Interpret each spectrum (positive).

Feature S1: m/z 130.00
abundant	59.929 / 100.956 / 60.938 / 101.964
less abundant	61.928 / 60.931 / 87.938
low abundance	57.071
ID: Reads as inorganic or metal-containing ion. Estimated probability 0.80. Retention time: 15.6 min.

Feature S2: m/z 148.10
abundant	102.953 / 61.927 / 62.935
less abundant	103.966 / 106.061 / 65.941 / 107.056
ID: Reads as inorganic or metal-containing ion. Estimated probability 0.80. Retention time: 15.5 min.

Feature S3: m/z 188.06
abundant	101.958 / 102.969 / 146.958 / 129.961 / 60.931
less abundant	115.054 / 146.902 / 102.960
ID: Reads as inorganic or metal-containing ion. This scan alone may not settle the call. Estimated probability 0.78. Retention time: 15.5 min.

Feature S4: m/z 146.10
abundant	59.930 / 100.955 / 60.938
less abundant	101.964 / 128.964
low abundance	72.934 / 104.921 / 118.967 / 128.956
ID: Reads as inorganic or metal-containing ion. Estimated probability 0.80. Retention time: 15.6 min.

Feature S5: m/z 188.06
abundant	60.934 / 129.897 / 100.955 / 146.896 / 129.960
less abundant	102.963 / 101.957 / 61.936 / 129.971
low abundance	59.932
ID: Reads as inorganic or metal-containing ion. Estimated probability 0.80. Retention time: 15.5 min.

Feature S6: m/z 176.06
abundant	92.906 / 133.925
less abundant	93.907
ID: Reads as inorganic or metal-containing ion. This scan alone may not settle the call. Estimated probability 0.78. Retention time: 15.5 min.

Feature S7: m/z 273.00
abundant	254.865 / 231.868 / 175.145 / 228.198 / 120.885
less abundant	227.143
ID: Reads as inorganic or metal-containing ion. This scan alone may not settle the call. Estimated probability 0.78. Retention time: 15.5 min.

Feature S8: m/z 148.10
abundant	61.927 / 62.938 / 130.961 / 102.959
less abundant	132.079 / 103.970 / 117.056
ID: Reads as inorganic or metal-containing ion. This scan alone may not settle the call. Estimated probability 0.78. Retention time: 15.6 min.

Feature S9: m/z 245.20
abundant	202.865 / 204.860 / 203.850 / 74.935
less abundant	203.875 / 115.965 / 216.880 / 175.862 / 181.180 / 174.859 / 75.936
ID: Reads as inorganic or metal-containing ion. This scan alone may not settle the call. Estimated probability 0.78. Retention time: 15.6 min.

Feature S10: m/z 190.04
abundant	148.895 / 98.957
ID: Reads as inorganic or metal-containing ion. This scan alone may not settle the call. Estimated probability 0.78. Retention time: 15.5 min.

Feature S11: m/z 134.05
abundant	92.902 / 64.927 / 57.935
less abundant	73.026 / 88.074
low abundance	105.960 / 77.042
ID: Reads as inorganic or metal-containing ion. Estimated probability 0.80. Retention time: 15.6 min.

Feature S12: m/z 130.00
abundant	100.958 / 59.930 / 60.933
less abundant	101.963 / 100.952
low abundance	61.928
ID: Reads as inorganic or metal-containing ion. This scan alone may not settle the call. Estimated probability 0.78. Retention time: 15.5 min.

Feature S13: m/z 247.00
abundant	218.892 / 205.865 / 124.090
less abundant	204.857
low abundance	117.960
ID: Reads as inorganic or metal-containing ion. This scan alone may not settle the call. Estimated probability 0.78. Retention time: 15.6 min.

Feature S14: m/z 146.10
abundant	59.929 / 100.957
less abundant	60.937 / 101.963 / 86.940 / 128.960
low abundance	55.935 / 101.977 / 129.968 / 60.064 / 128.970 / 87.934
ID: Reads as inorganic or metal-containing ion. Estimated probability 0.80. Retention time: 15.5 min.

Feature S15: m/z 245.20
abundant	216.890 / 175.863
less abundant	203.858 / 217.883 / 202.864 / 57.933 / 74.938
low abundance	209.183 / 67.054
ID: Reads as inorganic or metal-containing ion. This scan alone may not settle the call. Estimated probability 0.78. Retention time: 15.5 min.

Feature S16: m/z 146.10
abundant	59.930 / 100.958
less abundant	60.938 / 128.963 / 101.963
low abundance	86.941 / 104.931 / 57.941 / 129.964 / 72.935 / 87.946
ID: Reads as inorganic or metal-containing ion. Estimated probability 0.80. Retention time: 15.6 min.

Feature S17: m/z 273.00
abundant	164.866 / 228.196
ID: Reads as inorganic or metal-containing ion. This scan alone may not settle the call. Estimated probability 0.78. Retention time: 15.6 min.

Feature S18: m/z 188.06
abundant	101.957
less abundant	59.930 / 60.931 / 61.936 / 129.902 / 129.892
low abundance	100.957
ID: Reads as inorganic or metal-containing ion. Estimated probability 0.80. Retention time: 15.6 min.

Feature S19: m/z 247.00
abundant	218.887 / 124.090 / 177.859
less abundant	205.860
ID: Reads as inorganic or metal-containing ion. Estimated probability 0.80. Retention time: 15.5 min.

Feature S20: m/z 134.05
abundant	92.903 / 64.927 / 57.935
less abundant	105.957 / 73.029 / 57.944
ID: Reads as inorganic or metal-containing ion. Estimated probability 0.80. Retention time: 15.5 min.

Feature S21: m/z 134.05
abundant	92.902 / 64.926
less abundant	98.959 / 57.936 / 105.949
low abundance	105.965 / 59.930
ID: Reads as inorganic or metal-containing ion. Estimated probability 0.80. Retention time: 15.6 min.

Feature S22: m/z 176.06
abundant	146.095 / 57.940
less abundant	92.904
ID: Reads as inorganic or metal-containing ion. This scan alone may not settle the call. Estimated probability 0.78. Retention time: 15.5 min.

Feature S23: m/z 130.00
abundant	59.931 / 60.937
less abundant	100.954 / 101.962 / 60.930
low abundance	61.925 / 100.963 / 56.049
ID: Reads as inorganic or metal-containing ion. Estimated probability 0.80. Retention time: 15.6 min.

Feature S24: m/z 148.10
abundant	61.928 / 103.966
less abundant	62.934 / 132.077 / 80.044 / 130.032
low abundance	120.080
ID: Reads as inorganic or metal-containing ion. This scan alone may not settle the call. Estimated probability 0.78. Retention time: 15.6 min.

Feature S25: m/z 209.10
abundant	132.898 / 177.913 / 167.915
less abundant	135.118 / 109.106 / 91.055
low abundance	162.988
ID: Reads as inorganic or metal-containing ion. Estimated probability 0.80. Retention time: 15.6 min.

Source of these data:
Acquired on: ABI Sciex 5600 TripleTOF
Preparation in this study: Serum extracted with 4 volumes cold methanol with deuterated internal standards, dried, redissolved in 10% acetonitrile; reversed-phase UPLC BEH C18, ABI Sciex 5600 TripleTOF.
Run type: standard
Run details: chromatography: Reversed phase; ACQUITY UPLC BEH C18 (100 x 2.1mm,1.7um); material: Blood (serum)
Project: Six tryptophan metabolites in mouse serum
